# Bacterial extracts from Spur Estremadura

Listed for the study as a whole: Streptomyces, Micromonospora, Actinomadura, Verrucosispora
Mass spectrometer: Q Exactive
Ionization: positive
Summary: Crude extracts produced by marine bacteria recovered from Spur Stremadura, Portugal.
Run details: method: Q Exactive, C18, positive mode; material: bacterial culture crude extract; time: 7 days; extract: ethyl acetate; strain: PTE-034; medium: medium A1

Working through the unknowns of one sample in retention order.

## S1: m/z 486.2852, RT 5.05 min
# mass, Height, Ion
79.055, 535, C6H7+
81.034, 601, C5H5O+
84.081, 729, C5H10N+
91.055, 560, C7H7+
93.070, 600, C7H9+
95.050, 783, C6H7O+
105.070, 1000, C8H9+
107.050, 785, C7H7O+
107.086, 611, C8H11+
119.086, 638, C9H11+
131.086, 861, C10H11+
133.065, 469, C9H9O+
135.081, 643, C9H11O+
143.085, 571, C11H11+
145.101, 879, C11H13+
147.080, 572, C10H11O+
157.101, 458, C12H13+
173.133, 614, C13H17+
Which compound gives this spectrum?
Likely formula C28H39NO6 ([M+H]+, ion C28H40NO6+).

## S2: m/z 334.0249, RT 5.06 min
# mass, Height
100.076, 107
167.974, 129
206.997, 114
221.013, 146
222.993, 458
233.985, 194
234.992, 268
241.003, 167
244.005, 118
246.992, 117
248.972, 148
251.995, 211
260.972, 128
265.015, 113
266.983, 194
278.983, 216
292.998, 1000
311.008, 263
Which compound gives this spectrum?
Formula candidates: C13H14Cl2NO5+ (score 0.18, explains 94%). Low-mass fragments fit 100.076 C5H10NO+.

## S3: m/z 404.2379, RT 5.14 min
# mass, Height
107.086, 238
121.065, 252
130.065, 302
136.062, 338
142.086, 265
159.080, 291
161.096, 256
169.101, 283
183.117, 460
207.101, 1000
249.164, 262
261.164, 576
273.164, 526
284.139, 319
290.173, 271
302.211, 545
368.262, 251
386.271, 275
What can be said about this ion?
Losses from the precursor: HCl to 368.262. Low-mass fragments fit 169.101 C13H13+, 130.065 C9H8N+, 107.086 C8H11+.
